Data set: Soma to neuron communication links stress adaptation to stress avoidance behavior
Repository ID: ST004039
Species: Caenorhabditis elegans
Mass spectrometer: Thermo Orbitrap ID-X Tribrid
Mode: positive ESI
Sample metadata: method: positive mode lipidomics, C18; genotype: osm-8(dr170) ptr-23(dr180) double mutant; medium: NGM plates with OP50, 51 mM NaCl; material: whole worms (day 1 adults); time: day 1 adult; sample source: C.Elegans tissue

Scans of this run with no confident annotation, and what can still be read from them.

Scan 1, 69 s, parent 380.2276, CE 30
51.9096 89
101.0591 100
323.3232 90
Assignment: Best ion formula, uncertain: C17H34NO8+.

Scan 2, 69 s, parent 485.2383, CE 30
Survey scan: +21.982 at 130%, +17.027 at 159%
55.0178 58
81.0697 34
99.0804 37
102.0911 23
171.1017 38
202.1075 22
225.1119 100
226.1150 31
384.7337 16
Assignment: Low-mass fragments fit 171.1017 C9H15O3+, 102.0911 C5H12NO+, 99.0804 C6H11O+, 81.0697 C6H9+, 55.0178 C3H3O+.

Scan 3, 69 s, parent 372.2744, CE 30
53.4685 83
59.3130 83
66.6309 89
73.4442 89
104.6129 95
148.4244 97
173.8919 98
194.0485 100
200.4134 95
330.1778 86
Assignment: Best ion formula, uncertain: C20H38NO5+. A better scan would help confirm this. Some main peaks are unassigned, so the spectrum may be mixed.

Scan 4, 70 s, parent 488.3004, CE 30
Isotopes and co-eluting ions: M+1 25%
74.0963 100 C4H12N+
119.0855 6 C9H11+
Assignment: Best ion formula, uncertain: C28H42NO6+. A better scan would help confirm this.

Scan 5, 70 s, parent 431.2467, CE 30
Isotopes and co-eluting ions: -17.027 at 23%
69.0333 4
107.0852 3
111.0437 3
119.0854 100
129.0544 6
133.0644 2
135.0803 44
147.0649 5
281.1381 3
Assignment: Composition C21H36NO8+; not identified further. The selected precursor is its M+1 isotope peak.

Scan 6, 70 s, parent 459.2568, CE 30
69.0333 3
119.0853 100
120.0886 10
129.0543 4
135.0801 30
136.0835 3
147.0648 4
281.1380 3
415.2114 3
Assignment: Low-mass fragments fit 135.0801 C9H11O+, 119.0853 C9H11+.

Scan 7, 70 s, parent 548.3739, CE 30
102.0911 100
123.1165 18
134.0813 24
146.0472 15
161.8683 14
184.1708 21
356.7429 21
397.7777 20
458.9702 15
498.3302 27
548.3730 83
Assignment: Ranked ion formulas (unconfirmed): C35H50NO4+ (39% of fragment height). Low-mass fragments fit 134.0813 C5H12NO3+, 123.1165 C9H15+, 102.0911 C5H12NO+.

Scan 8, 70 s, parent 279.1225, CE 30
123.0795 60 C8H11O+
129.0550 100 C6H9O3+
149.0242 73
173.9708 52
279.1250 59 C15H19O5+ precursor
Assignment: Best ion formula, uncertain: C15H19O5+.

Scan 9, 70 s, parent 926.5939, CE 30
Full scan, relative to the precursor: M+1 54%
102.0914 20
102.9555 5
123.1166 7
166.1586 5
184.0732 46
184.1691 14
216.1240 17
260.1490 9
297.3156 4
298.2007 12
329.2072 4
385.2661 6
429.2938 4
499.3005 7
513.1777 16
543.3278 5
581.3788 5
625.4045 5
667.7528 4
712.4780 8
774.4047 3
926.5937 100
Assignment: Low-mass fragments fit 166.1586 C11H20N+, 123.1166 C9H15+, 102.0914 C5H12NO+.

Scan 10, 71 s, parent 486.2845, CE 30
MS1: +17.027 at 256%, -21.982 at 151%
72.0807 100 C4H10N+
226.1136 11
366.2391 10 C21H34O5+•
459.1012 10
Assignment: Best ion formula, uncertain: C28H40NO6+.

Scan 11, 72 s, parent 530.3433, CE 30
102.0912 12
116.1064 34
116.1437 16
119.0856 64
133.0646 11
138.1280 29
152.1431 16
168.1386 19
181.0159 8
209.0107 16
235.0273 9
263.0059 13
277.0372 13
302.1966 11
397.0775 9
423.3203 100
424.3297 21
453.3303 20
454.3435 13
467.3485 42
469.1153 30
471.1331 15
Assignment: Low-mass fragments fit 152.1431 C10H18N+, 119.0856 C9H11+, 116.1064 C6H14NO+, 102.0912 C5H12NO+.

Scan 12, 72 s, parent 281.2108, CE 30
57.0334 12 C3H5O+
61.0283 8 C2H5O2+
69.0334 23 C4H5O+
81.0334 3
83.0490 8 C5H7O+
85.0282 10 C4H5O2+
91.0389 10 C3H7O3+
99.0438 5 C5H7O2+
107.0853 23 C8H11+
111.0439 12 C6H7O2+
119.0854 6 C9H11+
129.0545 11 C6H9O3+
135.0802 100 C9H11O+
136.0833 4
147.0649 7
Assignment: Best ion formula, uncertain: C17H29O3+.
Possible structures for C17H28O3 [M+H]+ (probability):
- Dihydropanaxacol, CCCCCCCC(O)C(O)CC#CC#CC(O)CC 12%
- other 88%

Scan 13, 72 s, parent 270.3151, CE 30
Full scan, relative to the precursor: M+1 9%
158.1892 1 C10H24N+
199.7837 1
270.3153 100 C18H40N+ precursor
Assignment: Best ion formula, uncertain: C18H40N+. Likely class: Organonitrogen compounds. A better scan would help confirm this.

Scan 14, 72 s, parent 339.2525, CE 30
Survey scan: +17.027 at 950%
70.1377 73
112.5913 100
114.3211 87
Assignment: Composition C20H35O4+; not identified further. A better scan would help confirm this. Some main peaks are unassigned, so the spectrum may be mixed.

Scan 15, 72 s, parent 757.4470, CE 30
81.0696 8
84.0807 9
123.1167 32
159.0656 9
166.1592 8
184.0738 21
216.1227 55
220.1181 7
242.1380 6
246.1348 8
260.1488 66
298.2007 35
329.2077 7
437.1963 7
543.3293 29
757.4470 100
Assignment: Low-mass fragments fit 123.1167 C9H15+, 84.0807 C5H10N+, 81.0696 C6H9+.
